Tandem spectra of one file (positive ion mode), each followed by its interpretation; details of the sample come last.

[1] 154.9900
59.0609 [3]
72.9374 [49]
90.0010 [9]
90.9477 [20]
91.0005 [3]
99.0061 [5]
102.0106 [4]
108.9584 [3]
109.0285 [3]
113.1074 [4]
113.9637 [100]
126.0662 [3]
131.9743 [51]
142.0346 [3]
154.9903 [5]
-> Reads as inorganic or metal-containing ion. Retention time: 137 s.

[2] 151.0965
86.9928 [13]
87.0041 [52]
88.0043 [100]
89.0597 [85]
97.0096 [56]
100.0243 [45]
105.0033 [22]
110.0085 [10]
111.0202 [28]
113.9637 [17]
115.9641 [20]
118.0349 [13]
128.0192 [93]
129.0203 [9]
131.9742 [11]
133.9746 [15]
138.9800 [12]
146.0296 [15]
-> Composition C6H15O4+; not identified further. Some main peaks are unassigned, so the spectrum may be mixed. Retention time: 142 s.

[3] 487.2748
73.0287 [100] <C3H5O2+>
80.9480 [9]
87.0441 [3]
89.0597 [71] <C4H9O2+>
133.0860 [41]
177.1124 [8]
371.1629 [2]
-> Tentative composition C21H43O12+. Retention time: 134 s.
Possible structures for C21H42O12 [M+H]+ (probability): 0.14 O=COCCOCCOCCOCCOCCOCCOCCOCCOCCOCCO (in silico); 0.86 none of these

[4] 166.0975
59.0608 [2]
83.0605 [6] <C4H7N2+>
84.0446 [4] <C4H6NO+>
84.9598 [12]
87.0441 [8]
102.0220 [4]
102.9702 [2]
107.0603 [6] <C6H7N2+>
120.0326 [2]
124.0870 [100] <C6H10N3+>
125.0710 [8] <C6H9N2O+>
125.0821 [9]
125.0905 [3]
131.0703 [2]
148.0868 [10] <C8H10N3+>
149.0709 [5] <C8H9N2O+>
166.0975 [40] <C8H12N3O+ precursor>
-> C8H12N3O+; most likely C8H11N3O as [M+H]+. No structure assigned. Retention time: 137 s.
Possible structures for C8H11N3O [M+H]+ (probability): 0.09 N-(2,5-dimethylpyrimidin-4-yl)acetamide, CC(=O)Nc1nc(C)ncc1C (in silico); 0.04 CC(=O)Nc1cnc(C)nc1C (in silico); 0.04 CC(=O)Nc1nc(C)cnc1C (in silico); 0.83 none of these

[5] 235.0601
57.0704 [4]
73.0287 [4] <C3H5O2+>
80.9480 [11]
81.0336 [49] <C5H5O+>
109.0284 [100] <C6H5O2+>
121.0283 [2]
124.0873 [4]
179.1070 [5]
-> [M+H]+ of C12H10O5; a weak lead is Cirsiumaldehyde, O=Cc1ccc(COCc2ccc(C=O)o2)o1 or something close to it. Retention time: 146 s.
Possible structures for C12H10O5 [M+H]+ (probability): 0.28 Cirsiumaldehyde, O=Cc1ccc(COCc2ccc(C=O)o2)o1; 0.72 none of these

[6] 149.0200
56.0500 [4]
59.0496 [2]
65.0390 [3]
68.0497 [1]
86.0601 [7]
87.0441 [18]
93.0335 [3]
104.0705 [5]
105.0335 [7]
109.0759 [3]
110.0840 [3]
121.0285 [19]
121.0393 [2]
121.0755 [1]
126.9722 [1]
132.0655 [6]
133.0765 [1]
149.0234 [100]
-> Fragments with one fitting formula: 93.0335 C6H5O+, 65.0390 C5H5+. Retention time: 139 s.

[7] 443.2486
73.0286 [100] <C3H5O2+>
73.0651 [3]
80.9480 [11]
82.9452 [3]
87.0441 [6] <C4H7O2+>
89.0597 [88] <C4H9O2+>
133.0858 [49]
177.1124 [11]
205.1079 [5] <C9H17O5+>
-> C19H39O11+; most likely C19H38O11 as [M+H]+. No structure assigned. Retention time: 152 s.
Possible structures for C19H38O11 [M+H]+ (probability): 0.17 O=COCCOCCOCCOCCOCCOCCOCCOCCOCCO (in silico); 0.05 O=C(O)CCOCCOCCOCCOCCOCCOCCOCCOCCO; 0.78 none of these

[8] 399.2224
55.0548 [9] <C4H7+>
57.0703 [25] <C4H9+>
73.0287 [100] <C3H5O2+>
80.9479 [3]
83.0856 [10] <C6H11+>
87.0441 [4]
89.0597 [88] <C4H9O2+>
90.0632 [3]
98.9844 [4]
101.0960 [15] <C6H13O+>
107.0703 [3]
117.0547 [3]
133.0859 [48]
143.0110 [4]
177.1121 [9]
199.0728 [31]
205.1072 [2]
299.1615 [10]
-> C17H35O10+; most likely C17H34O10 as [M+H]+. No structure assigned. Retention time: 136 s.
Possible structures for C17H34O10 [M+H]+ (probability): 0.17 O=COCCOCCOCCOCCOCCOCCOCCOCCO (in silico); 0.15 O=C(O)CCOCCOCCOCCOCCOCCOCCOCCO; 0.68 none of these

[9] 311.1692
73.0287 [80] <C3H5O2+>
80.9480 [9]
82.9450 [5]
87.0442 [4]
89.0597 [100] <C4H9O2+ from *CCOCCO>
133.0859 [46]
177.1123 [8]
239.1485 [6] <C10H23O6+>
283.1746 [9] <C12H27O7+>
-> Likely O=COCCOCCOCCOCCOCCOCCO (C13H26O8, [M+H]+). Retention time: 147 s.
Possible structures for C13H26O8 [M+H]+ (probability): 0.71 O=COCCOCCOCCOCCOCCOCCO; 0.03 O=C(O)CCOCCOCCOCCOCCOCCO; 0.26 none of these

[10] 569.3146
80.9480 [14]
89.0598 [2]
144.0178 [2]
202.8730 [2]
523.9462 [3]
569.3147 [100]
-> Composition C24H50NaO13+; not identified further. This ion alone may not settle the call. Retention time: 144 s.

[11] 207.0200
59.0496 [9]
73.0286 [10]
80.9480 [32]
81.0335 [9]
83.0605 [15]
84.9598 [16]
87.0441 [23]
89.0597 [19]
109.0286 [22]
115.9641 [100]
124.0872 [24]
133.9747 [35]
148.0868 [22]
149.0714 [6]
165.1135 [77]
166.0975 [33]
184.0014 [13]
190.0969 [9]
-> Fragments with one fitting formula: 81.0335 C5H5O+. Retention time: 138 s.

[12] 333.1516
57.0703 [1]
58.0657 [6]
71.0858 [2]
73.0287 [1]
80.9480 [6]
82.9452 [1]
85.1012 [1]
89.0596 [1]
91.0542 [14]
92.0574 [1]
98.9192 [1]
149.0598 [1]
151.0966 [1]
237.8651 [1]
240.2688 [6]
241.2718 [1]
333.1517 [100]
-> Composition C13H26NaO8+; not identified further. This ion alone may not settle the call. Retention time: 148 s.

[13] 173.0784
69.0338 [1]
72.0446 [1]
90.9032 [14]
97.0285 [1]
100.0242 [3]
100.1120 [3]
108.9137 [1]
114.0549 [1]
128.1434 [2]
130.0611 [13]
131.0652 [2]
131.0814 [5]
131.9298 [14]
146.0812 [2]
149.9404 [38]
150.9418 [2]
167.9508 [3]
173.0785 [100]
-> Tentative composition C6H14NaO4+. This ion alone may not settle the call. Retention time: 149 s.

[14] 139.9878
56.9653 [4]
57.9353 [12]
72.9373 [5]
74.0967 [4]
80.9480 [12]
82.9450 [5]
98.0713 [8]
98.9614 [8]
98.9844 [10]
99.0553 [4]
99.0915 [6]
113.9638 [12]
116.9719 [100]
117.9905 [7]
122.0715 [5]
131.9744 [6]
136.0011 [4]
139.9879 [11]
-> Probably not a sample metabolite as such: nickel adduct ion, NiC4H6N2+. Retention time: 134 s.

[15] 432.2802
87.0440 [5] <C4H7O2+>
89.0597 [100] <C4H9O2+ from *CCOCCO>
133.0859 [59]
134.0892 [2]
177.1122 [16]
221.1385 [2]
415.2537 [12] <C18H39O10+>
-> Likely Nonaethylene glycol, OCCOCCOCCOCCOCCOCCOCCOCCOCCO (C18H38O10, [M+NH4]+). Retention time: 148 s.
Possible structures for C18H38O10 [M+NH4]+ (probability): 0.88 Nonaethylene glycol, OCCOCCOCCOCCOCCOCCOCCOCCOCCO; 0.12 none of these

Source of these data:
Acquired on: Q Exactive
Study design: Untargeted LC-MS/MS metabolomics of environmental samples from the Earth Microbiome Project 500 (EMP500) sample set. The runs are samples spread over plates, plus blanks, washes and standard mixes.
Run type: blank
Method: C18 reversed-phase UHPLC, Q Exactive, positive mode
Title: EMP 500 Metabolomics
Repository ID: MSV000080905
